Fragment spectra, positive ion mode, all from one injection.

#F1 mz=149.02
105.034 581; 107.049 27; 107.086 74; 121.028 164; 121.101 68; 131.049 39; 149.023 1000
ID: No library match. No formula scored well. RT 4.4 min.

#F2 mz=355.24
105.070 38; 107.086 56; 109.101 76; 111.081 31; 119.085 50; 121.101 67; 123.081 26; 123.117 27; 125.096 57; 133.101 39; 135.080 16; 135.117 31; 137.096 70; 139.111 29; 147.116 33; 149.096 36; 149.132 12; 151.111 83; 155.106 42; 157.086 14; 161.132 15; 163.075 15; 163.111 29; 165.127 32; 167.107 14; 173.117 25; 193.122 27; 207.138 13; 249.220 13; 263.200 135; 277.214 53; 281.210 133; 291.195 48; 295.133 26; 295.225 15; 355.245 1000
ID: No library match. No formula scored well. Small ions: 167.107 C10H15O2+, 161.132 C12H17+, 155.106 C9H15O2+, 151.111 C10H15O+, 149.132 C11H17+, 149.096 C10H13O+, 147.116 C11H15+, 135.117 C10H15+, 135.080 C9H11O+, 133.101 C10H13+, 125.096 C8H13O+, 123.117 C9H15+, 123.081 C8H11O+, 119.085 C9H11+, 111.081 C7H11O+, 109.101 C8H13+, 107.086 C8H11+, 105.070 C8H9+. RT 4.5 min.

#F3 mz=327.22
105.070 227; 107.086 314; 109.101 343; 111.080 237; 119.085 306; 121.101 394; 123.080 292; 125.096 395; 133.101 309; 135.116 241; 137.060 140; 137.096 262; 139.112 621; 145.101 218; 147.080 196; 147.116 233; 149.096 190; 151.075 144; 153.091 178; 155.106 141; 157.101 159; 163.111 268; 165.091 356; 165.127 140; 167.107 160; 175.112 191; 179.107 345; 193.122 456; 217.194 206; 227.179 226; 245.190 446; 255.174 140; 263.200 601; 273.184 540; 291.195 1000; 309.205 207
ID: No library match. No formula scored well. Small ions: 149.096 C10H13O+, 147.116 C11H15+, 139.112 C9H15O+, 135.116 C10H15+, 133.101 C10H13+, 125.096 C8H13O+, 123.080 C8H11O+, 119.085 C9H11+, 111.080 C7H11O+, 109.101 C8H13+, 107.086 C8H11+, 105.070 C8H9+. RT 4.5 min.

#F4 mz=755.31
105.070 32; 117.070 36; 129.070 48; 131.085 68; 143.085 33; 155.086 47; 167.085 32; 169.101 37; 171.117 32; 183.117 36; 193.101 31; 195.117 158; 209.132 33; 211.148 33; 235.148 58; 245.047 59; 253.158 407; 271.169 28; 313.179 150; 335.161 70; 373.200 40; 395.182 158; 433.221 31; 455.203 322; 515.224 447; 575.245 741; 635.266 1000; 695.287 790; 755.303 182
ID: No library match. No formula scored well. Small ions: 131.085 C10H11+. RT 4.5 min.

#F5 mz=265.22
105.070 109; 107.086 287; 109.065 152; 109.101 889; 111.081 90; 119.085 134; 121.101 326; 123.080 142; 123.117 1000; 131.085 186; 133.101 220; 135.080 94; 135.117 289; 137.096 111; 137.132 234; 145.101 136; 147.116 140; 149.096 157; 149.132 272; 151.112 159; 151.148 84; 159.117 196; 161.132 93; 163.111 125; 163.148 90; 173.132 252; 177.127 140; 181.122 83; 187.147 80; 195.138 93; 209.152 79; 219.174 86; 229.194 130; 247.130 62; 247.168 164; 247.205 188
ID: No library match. No formula scored well. RT 4.5 min.

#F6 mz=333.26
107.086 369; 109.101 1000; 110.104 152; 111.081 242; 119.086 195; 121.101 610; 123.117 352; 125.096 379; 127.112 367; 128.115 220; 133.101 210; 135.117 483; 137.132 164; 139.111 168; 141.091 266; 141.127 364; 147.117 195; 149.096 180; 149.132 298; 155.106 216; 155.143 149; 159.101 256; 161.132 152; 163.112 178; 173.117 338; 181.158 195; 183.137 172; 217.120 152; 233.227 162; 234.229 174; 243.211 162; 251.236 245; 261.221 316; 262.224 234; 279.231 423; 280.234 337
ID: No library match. No formula scored well. Small ions: 161.132 C12H17+, 149.132 C11H17+, 147.117 C11H15+, 137.132 C10H17+, 135.117 C10H15+, 133.101 C10H13+, 127.112 C8H15O+, 125.096 C8H13O+, 123.117 C9H15+, 119.086 C9H11+, 111.081 C7H11O+, 109.101 C8H13+, 107.086 C8H11+. RT 4.5 min.

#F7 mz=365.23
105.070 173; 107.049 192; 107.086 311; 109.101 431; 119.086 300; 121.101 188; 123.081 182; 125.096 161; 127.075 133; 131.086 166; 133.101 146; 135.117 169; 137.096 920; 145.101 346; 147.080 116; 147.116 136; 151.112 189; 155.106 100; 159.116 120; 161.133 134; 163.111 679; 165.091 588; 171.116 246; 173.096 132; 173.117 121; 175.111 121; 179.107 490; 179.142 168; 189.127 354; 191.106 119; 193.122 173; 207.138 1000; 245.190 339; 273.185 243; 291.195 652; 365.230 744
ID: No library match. No formula scored well. Small ions: 171.116 C13H15+, 163.111 C11H15O+, 161.133 C12H17+, 159.116 C12H15+, 155.106 C9H15O2+, 151.112 C10H15O+, 147.116 C11H15+, 145.101 C11H13+, 137.096 C9H13O+, 135.117 C10H15+, 133.101 C10H13+, 131.086 C10H11+, 127.075 C7H11O2+, 125.096 C8H13O+, 123.081 C8H11O+, 119.086 C9H11+, 109.101 C8H13+, 107.086 C8H11+, 107.049 C7H7O+, 105.070 C8H9+. RT 4.5 min.

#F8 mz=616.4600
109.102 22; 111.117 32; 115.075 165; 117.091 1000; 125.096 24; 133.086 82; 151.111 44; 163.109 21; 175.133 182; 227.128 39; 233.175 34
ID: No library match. No formula scored well. Small ions: 133.086 C6H13O3+, 117.091 C6H13O2+, 115.075 C6H11O2+. RT 4.5 min.

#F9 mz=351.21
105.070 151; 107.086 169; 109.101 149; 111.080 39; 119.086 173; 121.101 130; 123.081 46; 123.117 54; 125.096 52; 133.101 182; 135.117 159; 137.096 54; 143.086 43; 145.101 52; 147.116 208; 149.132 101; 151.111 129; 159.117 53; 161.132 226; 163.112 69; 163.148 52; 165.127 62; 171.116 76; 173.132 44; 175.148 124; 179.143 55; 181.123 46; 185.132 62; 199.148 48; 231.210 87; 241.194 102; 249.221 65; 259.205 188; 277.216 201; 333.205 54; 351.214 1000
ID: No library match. No formula scored well. Small ions: 173.132 C13H17+, 171.116 C13H15+, 165.127 C11H17O+, 163.148 C12H19+, 163.112 C11H15O+, 161.132 C12H17+, 159.117 C12H15+, 151.111 C10H15O+, 149.132 C11H17+, 147.116 C11H15+, 145.101 C11H13+, 143.086 C11H11+, 137.096 C9H13O+, 135.117 C10H15+, 133.101 C10H13+, 125.096 C8H13O+, 123.117 C9H15+, 123.081 C8H11O+, 119.086 C9H11+, 111.080 C7H11O+, 109.101 C8H13+, 107.086 C8H11+, 105.070 C8H9+. RT 4.5 min.

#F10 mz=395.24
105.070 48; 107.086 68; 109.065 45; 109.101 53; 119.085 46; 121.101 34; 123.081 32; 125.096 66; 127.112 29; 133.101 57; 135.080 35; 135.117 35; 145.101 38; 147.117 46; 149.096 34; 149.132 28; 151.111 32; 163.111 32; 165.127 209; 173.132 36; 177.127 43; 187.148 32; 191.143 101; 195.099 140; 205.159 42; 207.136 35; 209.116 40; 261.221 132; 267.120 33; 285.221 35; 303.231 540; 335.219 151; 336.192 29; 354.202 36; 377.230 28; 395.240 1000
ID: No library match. No formula scored well. Small ions: 173.132 C13H17+, 165.127 C11H17O+, 151.111 C10H15O+, 149.132 C11H17+, 149.096 C10H13O+, 147.117 C11H15+, 145.101 C11H13+, 135.117 C10H15+, 135.080 C9H11O+, 133.101 C10H13+, 127.112 C8H15O+, 125.096 C8H13O+, 123.081 C8H11O+, 119.085 C9H11+, 109.101 C8H13+, 109.065 C7H9O+, 107.086 C8H11+, 105.070 C8H9+. RT 4.5 min.

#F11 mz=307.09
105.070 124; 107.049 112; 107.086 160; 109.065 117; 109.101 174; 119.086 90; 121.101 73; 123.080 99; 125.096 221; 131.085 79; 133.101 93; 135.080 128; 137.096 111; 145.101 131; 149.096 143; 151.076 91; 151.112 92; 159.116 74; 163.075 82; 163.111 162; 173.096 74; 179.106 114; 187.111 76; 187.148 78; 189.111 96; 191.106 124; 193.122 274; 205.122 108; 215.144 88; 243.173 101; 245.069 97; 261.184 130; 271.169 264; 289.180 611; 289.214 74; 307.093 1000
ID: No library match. No formula scored well. Small ions: 151.076 C9H11O2+, 125.096 C8H13O+, 123.080 C8H11O+, 109.065 C7H9O+, 107.086 C8H11+, 107.049 C7H7O+, 105.070 C8H9+. RT 4.5 min.

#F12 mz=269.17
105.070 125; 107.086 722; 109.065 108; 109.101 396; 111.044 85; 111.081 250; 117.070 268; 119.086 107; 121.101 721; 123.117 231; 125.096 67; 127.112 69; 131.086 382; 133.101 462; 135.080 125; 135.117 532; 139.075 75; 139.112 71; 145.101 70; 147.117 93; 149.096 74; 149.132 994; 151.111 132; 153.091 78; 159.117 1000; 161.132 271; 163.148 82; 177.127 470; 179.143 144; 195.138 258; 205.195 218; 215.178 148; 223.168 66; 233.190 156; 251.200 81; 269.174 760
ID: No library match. No formula scored well. Small ions: 149.132 C11H17+, 139.112 C9H15O+, 135.117 C10H15+, 133.101 C10H13+, 127.112 C8H15O+, 125.096 C8H13O+, 123.117 C9H15+, 119.086 C9H11+, 111.081 C7H11O+, 109.101 C8H13+, 109.065 C7H9O+, 107.086 C8H11+, 105.070 C8H9+. RT 4.5 min.

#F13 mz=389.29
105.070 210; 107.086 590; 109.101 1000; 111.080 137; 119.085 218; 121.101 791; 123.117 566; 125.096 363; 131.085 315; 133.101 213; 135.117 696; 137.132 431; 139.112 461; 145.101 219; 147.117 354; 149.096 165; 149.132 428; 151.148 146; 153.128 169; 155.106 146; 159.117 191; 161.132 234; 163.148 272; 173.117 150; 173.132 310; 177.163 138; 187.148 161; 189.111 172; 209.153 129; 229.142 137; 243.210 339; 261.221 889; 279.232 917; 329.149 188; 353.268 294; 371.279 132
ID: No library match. No formula scored well. Small ions: 173.132 C13H17+, 163.148 C12H19+, 161.132 C12H17+, 159.117 C12H15+, 155.106 C9H15O2+, 153.128 C10H17O+, 151.148 C11H19+, 149.132 C11H17+, 149.096 C10H13O+, 147.117 C11H15+, 145.101 C11H13+, 139.112 C9H15O+, 137.132 C10H17+, 135.117 C10H15+, 133.101 C10H13+, 131.085 C10H11+, 125.096 C8H13O+, 123.117 C9H15+, 119.085 C9H11+, 111.080 C7H11O+, 109.101 C8H13+, 107.086 C8H11+, 105.070 C8H9+. RT 4.5 min.

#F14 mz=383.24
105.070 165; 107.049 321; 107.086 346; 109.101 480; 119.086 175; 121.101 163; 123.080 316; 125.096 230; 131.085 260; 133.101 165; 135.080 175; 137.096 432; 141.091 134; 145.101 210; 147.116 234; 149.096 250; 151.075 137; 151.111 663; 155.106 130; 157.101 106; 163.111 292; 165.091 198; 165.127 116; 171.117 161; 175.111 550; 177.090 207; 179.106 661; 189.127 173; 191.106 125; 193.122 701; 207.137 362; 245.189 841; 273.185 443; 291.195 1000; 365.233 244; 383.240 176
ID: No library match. No formula scored well. Small ions: 171.117 C13H15+, 165.127 C11H17O+, 163.111 C11H15O+, 157.101 C12H13+, 155.106 C9H15O2+, 151.111 C10H15O+, 147.116 C11H15+, 145.101 C11H13+, 135.080 C9H11O+, 133.101 C10H13+, 131.085 C10H11+, 125.096 C8H13O+, 123.080 C8H11O+, 119.086 C9H11+, 109.101 C8H13+, 107.086 C8H11+, 107.049 C7H7O+, 105.070 C8H9+. RT 4.5 min.

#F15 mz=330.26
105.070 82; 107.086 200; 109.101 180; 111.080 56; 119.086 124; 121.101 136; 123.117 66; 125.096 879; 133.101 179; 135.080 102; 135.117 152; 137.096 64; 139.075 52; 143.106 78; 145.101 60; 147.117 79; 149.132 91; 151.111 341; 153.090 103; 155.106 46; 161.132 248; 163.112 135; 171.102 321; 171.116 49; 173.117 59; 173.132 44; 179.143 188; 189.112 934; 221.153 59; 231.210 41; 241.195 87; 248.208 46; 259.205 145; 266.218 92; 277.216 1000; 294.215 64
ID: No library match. No formula scored well. Small ions: 125.096 C8H13O+, 123.117 C9H15+, 119.086 C9H11+, 111.080 C7H11O+, 109.101 C8H13+, 107.086 C8H11+, 105.070 C8H9+. RT 4.5 min.

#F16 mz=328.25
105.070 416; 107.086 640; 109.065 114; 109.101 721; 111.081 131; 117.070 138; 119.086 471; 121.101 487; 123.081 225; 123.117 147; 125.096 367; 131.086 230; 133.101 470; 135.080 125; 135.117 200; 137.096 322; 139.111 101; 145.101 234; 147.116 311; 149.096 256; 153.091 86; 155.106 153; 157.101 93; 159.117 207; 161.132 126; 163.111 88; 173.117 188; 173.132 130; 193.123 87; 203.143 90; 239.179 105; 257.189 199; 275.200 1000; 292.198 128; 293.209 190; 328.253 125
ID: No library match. No formula scored well. Small ions: 173.117 C9H17O3+, 135.117 C10H15+, 125.096 C8H13O+, 123.117 C9H15+, 123.081 C8H11O+, 119.086 C9H11+, 117.070 C9H9+, 111.081 C7H11O+, 109.101 C8H13+, 109.065 C7H9O+, 107.086 C8H11+, 105.070 C8H9+. RT 4.5 min.

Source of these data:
The study covers: Homo sapiens, Felis catus
Acquired on: qExactive
Sample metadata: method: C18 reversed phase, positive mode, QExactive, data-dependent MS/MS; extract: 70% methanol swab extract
Title: Fermentation Festival Samples GNPS
MassIVE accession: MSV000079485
